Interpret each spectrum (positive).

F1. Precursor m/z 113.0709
83.0604 | 1000 C4H7N2+ (loss of CH2O)
70.0654 | 280 C4H8N+ (loss of HNCO)
72.9373 | 208
71.0606 | 184 C3H7N2+ (loss of C2H2O)
89.0019 | 180
98.0072 | 162
54.0343 | 152 C3H4N+ (loss of C2H5NO)
96.0807 | 143
95.0603 | 121 C5H7N2+ (loss of H2O)
113.0710 | 107 C5H9N2O+ precursor
-> Likely formula C5H8N2O ([M+H]+, ion C5H9N2O+). Observed at 5.7 min.

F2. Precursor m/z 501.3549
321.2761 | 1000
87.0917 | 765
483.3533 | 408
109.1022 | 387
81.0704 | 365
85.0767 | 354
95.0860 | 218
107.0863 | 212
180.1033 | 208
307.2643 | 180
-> Low-mass fragments fit 109.1022 C8H13+, 107.0863 C8H11+, 95.0860 C7H11+, 87.0917 C4H11N2+, 85.0767 C4H9N2+, 81.0704 C6H9+. Formula: undetermined. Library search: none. Observed at 5.7 min.

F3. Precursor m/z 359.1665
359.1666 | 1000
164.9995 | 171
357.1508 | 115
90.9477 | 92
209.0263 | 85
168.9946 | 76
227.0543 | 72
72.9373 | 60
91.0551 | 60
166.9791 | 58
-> Probably not a sample metabolite as such: iron adduct ion, FeC17H34NOCl+. Observed at 5.7 min.

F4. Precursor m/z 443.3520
165.0910 | 1000 C10H13O2+
188.0707 | 195
81.0700 | 151 C6H9+
95.0855 | 147 C7H11+
69.0701 | 145 C5H9+
149.0961 | 125 C10H13O+
109.1012 | 114 C8H13+
83.0856 | 104 C6H11+
139.0755 | 99 C8H11O2+
123.1168 | 81 C9H15+
-> Composition C29H47O3+; not identified further. Likely class: Prenol lipids. This scan alone may not settle the call. Observed at 5.7 min.

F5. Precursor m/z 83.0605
56.0499 | 1000 C3H6N+ (loss of HCN)
83.0605 | 360 C4H7N2+ precursor
57.0532 | 42
-> Likely formula C4H6N2 ([M+H]+, ion C4H7N2+). Observed at 5.7 min.
Chance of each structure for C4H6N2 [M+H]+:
Fomepizole, Cc1cn[nH]c1, p=39%
4-methylimidazole, Cc1cnc[nH]1, p=9%
none of these, p=52%

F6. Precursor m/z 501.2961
321.2752 | 1000 C19H38NaO2+
87.0926 | 843
483.3457 | 695
197.0839 | 461
87.0450 | 445 C4H7O2+
109.1023 | 383 C8H13+
203.0714 | 346 C12H11O3+
59.0500 | 329 C3H7O+
81.0705 | 314 C6H9+
85.0767 | 303
-> Tentative composition C24H47NaO7P+. This ion alone may not settle the call. Observed at 5.7 min.

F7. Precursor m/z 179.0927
137.0824 | 1000 C6H9N4+ (loss of C2H2O)
95.0603 | 250 C5H7N2+ (loss of C3H4N2O)
179.0928 | 150 C8H11N4O+ precursor
111.9684 | 108
138.0864 | 75
110.0714 | 73 C5H8N3+ (loss of C3H3NO)
116.9719 | 65
138.1023 | 58
136.0872 | 57 C7H10N3+ (loss of HNCO)
120.0559 | 57 C6H6N3+ (loss of C2H5NO)
-> Likely formula C8H10N4O ([M+H]+, ion C8H11N4O+). Observed at 5.7 min.

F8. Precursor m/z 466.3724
89.0597 | 1000
133.0861 | 744
239.1487 | 695 C10H23O6+
73.0286 | 612 C3H5O2+
71.0858 | 410 C5H11+
57.0703 | 325 C4H9+
85.1012 | 248 C6H13+
421.3531 | 146 C23H49O6+ (loss of CH3NO)
177.1121 | 136
240.1516 | 87
-> Likely formula C24H48O7 ([M+NH4]+, ion C24H52NO7+). Likely class: Carboxylic acids and derivatives. This scan alone may not settle the call. Observed at 5.7 min.
Chance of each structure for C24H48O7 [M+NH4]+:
CCCCCCCCCCCCCC(=O)OCCOCCOCCOCCOCCO, p=6%
CCCCCCCCCCCCCOCCOCCOCCOCCOCCOC=O (in silico), p=5%
CCCCCCCCCCCCOCCOCCOCCOCCOCCOC(C)=O, p=3%
none of these, p=86%

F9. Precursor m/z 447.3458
165.0911 | 1000 C10H13O2+
166.0946 | 474
69.0702 | 222 C5H9+
83.0856 | 154 C6H11+
149.0963 | 152 C10H13O+
428.3612 | 151
57.0704 | 122 C4H9+
205.1250 | 110
81.0707 | 103 C6H9+
167.0991 | 92
-> Likely formula C28H46O4 ([M+H]+, ion C28H47O4+). Observed at 5.8 min.
Chance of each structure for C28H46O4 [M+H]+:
Cc1c(C)c2c(c(C)c1OCCCC(=O)O)CCC(C)(CCCC(C)CCCC(C)C)O2, p=8%
Cc1c(C)c2c(c(C)c1O)CCC(CCCC(C)CCCC(C)CCCC(C)C(=O)O)O2 (in silico), p=3%
none of these, p=89%

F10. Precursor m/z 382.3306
72.0810 | 1000 C4H10N+
118.0863 | 826 C5H12NO2+
87.0441 | 193 C4H7O2+
119.0900 | 52
73.0842 | 50
95.0854 | 48 C7H11+
55.0547 | 46 C4H7+
69.0702 | 41 C5H9+
-> A weak lead: FA 18:1 amide of valine, C23H43NO3, [M+H]+. Observed at 5.8 min.

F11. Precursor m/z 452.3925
89.0597 | 1000
133.0861 | 596
239.1485 | 441 C10H23O6+
71.0858 | 217 C5H11+
57.0703 | 188 C4H9+
101.0709 | 186
85.1012 | 147 C6H13+
435.3668 | 140 C24H51O6+ (loss of NH3)
177.1127 | 118
149.0254 | 112
-> [M+NH4]+ of C24H50O6; a weak lead is CCCCCCCCCCCCCCOCCOCCOCCOCCOCCO or something close to it. Likely class: Organooxygen compounds. Observed at 5.8 min.
Chance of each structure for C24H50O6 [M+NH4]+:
CCCCCCCCCCCCCCOCCOCCOCCOCCOCCO, p=65%
none of these, p=35%

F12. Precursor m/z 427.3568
165.0909 | 1000 C10H13O2+
69.0701 | 255 C5H9+
83.0856 | 118 C6H11+
166.0943 | 117
205.1223 | 101 C13H17O2+
149.0961 | 76 C10H13O+
191.1066 | 68 C12H15O2+
97.1011 | 65 C7H13+
177.0909 | 63 C11H13O2+
81.0699 | 62 C6H9+
-> Likely formula C29H46O2 ([M+H]+, ion C29H47O2+). Likely class: Prenol lipids. Observed at 5.8 min.
Chance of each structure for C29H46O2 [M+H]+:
CC(C)=CCCC(C)=CCCC(C)CCCC1(C)CCc2c(C)c(O)c(C)c(C)c2O1, p=49%
none of these, p=51%

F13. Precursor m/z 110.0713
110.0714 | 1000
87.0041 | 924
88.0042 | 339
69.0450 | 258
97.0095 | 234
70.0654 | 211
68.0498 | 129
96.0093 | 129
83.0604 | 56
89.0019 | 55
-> Composition C5H8N3+; not identified further. This scan alone may not settle the call. Observed at 5.8 min.

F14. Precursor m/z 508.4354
165.0911 | 1000 C10H13O2+
427.3571 | 440 C29H47O2+ (loss of C2H11NO2)
428.3610 | 158
69.0702 | 138 C5H9+
205.1227 | 135 C13H17O2+
166.0945 | 115
83.0857 | 104 C6H11+
89.0597 | 78
149.0962 | 74 C10H13O+
57.0703 | 71 C4H9+
-> Likely formula C31H54O4 ([M+NH4]+, ion C31H58NO4+). Likely class: Prenol lipids. Observed at 5.8 min.

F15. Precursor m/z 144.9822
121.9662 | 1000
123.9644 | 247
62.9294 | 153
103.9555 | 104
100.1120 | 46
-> Likely inorganic or metal-containing ion. Observed at 5.8 min.

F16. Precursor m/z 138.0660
98.0713 | 1000
122.0714 | 655
111.0554 | 371 C5H7N2O+ (loss of HCN)
97.0761 | 318
56.0500 | 309 C3H6N+ (loss of C3H2N2O)
96.0556 | 257 C4H6N3+ (loss of C2H2O)
116.9720 | 241
138.0665 | 234 C6H8N3O+ precursor
95.0604 | 183 C5H7N2+ (loss of HNCO)
99.0553 | 160 C4H7N2O+ (loss of C2HN)
-> Tentative composition C6H8N3O+. Observed at 5.8 min.

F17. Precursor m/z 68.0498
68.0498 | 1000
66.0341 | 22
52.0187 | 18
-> Likely formula C4H5N ([M+H]+, ion C4H6N+). Observed at 5.8 min.

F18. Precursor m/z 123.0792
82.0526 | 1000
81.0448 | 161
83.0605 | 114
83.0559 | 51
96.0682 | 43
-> Low-mass fragments fit 83.0605 C4H7N2+, 81.0448 C4H5N2+. Formula: undetermined. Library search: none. Observed at 5.8 min.

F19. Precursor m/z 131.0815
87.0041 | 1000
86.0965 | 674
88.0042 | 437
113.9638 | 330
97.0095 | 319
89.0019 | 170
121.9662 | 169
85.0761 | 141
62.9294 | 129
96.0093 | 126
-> Composition C5H11N2O2+; not identified further. This scan alone may not settle the call. Much of the strong signal is not assigned to this ion. Observed at 5.8 min.

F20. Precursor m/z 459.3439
165.0910 | 1000 C10H13O2+
119.0857 | 327 C9H11+
205.1224 | 127 C13H17O2+
164.0831 | 111
81.0700 | 95 C6H9+
149.0962 | 92 C10H13O+
69.0702 | 89 C5H9+
95.0855 | 88 C7H11+
191.1067 | 82 C12H15O2+
135.0807 | 74 C9H11O+
-> Likely formula C29H46O4 ([M+H]+, ion C29H47O4+). Likely class: Prenol lipids. This scan alone may not settle the call. Observed at 5.9 min.
Chance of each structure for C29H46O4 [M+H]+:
CC(=CCCC(C)CCCC(C)CCCC1(C)CCc2c(C)c(O)c(C)c(C)c2O1)C(=O)O (in silico), p=13%
Cc1c(C)c2c(c(C=O)c1O)CCC(C)(C(=O)CCC(C)CCCC(C)CCCC(C)C)O2, p=7%
Cc1c(C)c2c(c(C)c1OCCCCC(=O)O)CCC(C)(C=CCC(C)CCCC(C)C)O2, p=4%
none of these, p=76%

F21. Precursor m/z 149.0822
67.0294 | 1000 C3H3N2+ (loss of C4H6N2)
149.0823 | 118 C7H9N4+ precursor
108.0683 | 112
107.0604 | 68 C6H7N2+ (loss of CH2N2)
109.0763 | 65 C6H9N2+ (loss of CN2)
122.0714 | 58 C6H8N3+ (loss of HCN)
111.0791 | 54
-> Likely formula C7H8N4 ([M+H]+, ion C7H9N4+). Observed at 5.9 min.
Chance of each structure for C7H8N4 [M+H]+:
(2,6-dimethylpyrimidin-4-yl)cyanamide, Cc1cc(NC#N)nc(C)n1, p=22%
(4,6-Dimethylpyrimidin-2-yl)cyanamide, Cc1cc(C)nc(NC#N)n1, p=14%
5,7-dimethyl-[1,2,4]triazolo[1,5-a]pyrimidine, Cc1cc(C)n2ncnc2n1, p=10%
none of these, p=54%

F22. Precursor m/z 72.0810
72.0810 | 1000 C4H10N+ precursor
55.0547 | 144 C4H7+ (loss of NH3)
56.0500 | 112 C3H6N+ (loss of CH4)
57.0578 | 52
55.0183 | 30
54.0343 | 28
70.0659 | 6
-> Likely formula C4H9N ([M+H]+, ion C4H10N+). Observed at 5.9 min.
Chance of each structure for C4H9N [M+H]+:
Pyrrolidine, C1CCNC1, p=26%
3-Buten-1-amine, C=CCCN, p=8%
cyclopropyl(methanidyl)azanium, [CH2-][NH2+]C1CC1, p=3%
none of these, p=63%

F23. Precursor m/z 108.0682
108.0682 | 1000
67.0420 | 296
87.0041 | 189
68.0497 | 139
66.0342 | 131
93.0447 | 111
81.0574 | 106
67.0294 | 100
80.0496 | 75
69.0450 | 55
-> Mass differences fit HCN to 81.0574. Low-mass fragments fit 80.0496 C5H6N+, 69.0450 C3H5N2+, 68.0497 C4H6N+, 67.0294 C3H3N2+, 66.0342 C4H4N+. Formula: undetermined. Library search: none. Observed at 5.9 min.

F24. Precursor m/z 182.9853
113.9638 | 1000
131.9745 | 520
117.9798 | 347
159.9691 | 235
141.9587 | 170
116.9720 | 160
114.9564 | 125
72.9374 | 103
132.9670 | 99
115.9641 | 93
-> Likely inorganic or metal-containing ion. Observed at 5.9 min.

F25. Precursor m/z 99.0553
99.0553 | 1000 C4H7N2O+ precursor
72.0446 | 758 C3H6NO+ (loss of HCN)
82.0652 | 420
56.0500 | 326 C3H6N+ (loss of HNCO)
58.0530 | 228
72.0684 | 220
81.0449 | 209 C4H5N2+ (loss of H2O)
57.0452 | 190 C2H5N2+ (loss of C2H2O)
85.0397 | 170 C3H5N2O+ (loss of CH2)
59.0608 | 161
-> Likely formula C4H6N2O ([M+H]+, ion C4H7N2O+). Observed at 5.9 min.

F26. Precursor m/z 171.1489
171.1491 | 1000 C9H19N2O+ precursor
89.0710 | 900 C3H9N2O+ (loss of C6H10)
72.0447 | 546 C3H6NO+ (loss of C6H13N)
132.0558 | 186
100.1121 | 181 C6H14N+ (loss of C3H5NO)
91.0291 | 172
113.1074 | 157 C6H13N2+ (loss of C3H6O)
154.1337 | 155
126.1026 | 145
83.0856 | 138 C6H11+ (loss of C3H8N2O)
-> Likely formula C9H18N2O ([M+H]+, ion C9H19N2O+). Observed at 5.9 min.
Chance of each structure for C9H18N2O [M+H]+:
3-Cyclohexyl-1,1-dimethylurea, CN(C)C(=O)NC1CCCCC1, p=10%
none of these, p=90%

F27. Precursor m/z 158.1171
112.1121 | 1000 C7H14N+ (loss of CH2O2)
86.0965 | 460 C5H12N+ (loss of C3H4O2)
56.0500 | 186 C3H6N+
102.0550 | 179 C4H8NO2+ (loss of C4H8)
133.0636 | 177
87.0554 | 166
158.1175 | 162 C8H16NO2+ precursor
120.0558 | 153
66.0342 | 147 C4H4N+ (loss of C4H12O2)
136.0508 | 117
-> Likely formula C8H15NO2 ([M+H]+, ion C8H16NO2+). Observed at 6.0 min.
Chance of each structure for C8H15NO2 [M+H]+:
2-methyl-4-(2-methylpropyl)-1,3-oxazolidin-5-one, CC(C)CC1NC(C)OC1=O, p=19%
none of these, p=81%

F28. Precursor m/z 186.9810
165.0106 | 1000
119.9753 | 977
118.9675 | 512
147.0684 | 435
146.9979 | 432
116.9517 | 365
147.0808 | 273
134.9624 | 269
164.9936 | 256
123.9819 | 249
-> Formula: undetermined. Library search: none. Observed at 6.0 min.

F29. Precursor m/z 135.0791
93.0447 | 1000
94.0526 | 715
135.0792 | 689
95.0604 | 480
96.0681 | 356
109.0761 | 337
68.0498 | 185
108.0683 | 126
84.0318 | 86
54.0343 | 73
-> Mass differences fit HCN to 108.0683. Low-mass fragments fit 95.0604 C5H7N2+, 68.0498 C4H6N+. Formula: undetermined. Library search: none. Observed at 6.0 min.

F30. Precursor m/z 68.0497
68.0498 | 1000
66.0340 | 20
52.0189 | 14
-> Likely formula C4H5N ([M+H]+, ion C4H6N+). Observed at 6.0 min.

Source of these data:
Source: Mus musculus
Instrument: Q-Exactive
Preparation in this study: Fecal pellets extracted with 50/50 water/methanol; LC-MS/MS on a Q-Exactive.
Study design: Fecal pellets were collected repeatedly over several weeks from male LDLR knockout mice on a high-fat diet. Mice were housed either in a chamber with intermittent hypoxia (IHH) or on the counter in room air, with different exposure durations. The study looks at how the exposure changes the fecal metabolome over time.
Time: collection 4
Treatment: room air control
Setting: On counter
Medium: high-fat diet
Cage: 7
Extract: 50/50 water/methanol
Genotype: LDLR knockout
Dose: 6 weeks
Material: feces
Latitude and longitude as deposited: 32.84 N, 117.26 W
Title: Mouse Fecal Metabolites
Keywords: Mouse, Fecal, Feces
MassIVE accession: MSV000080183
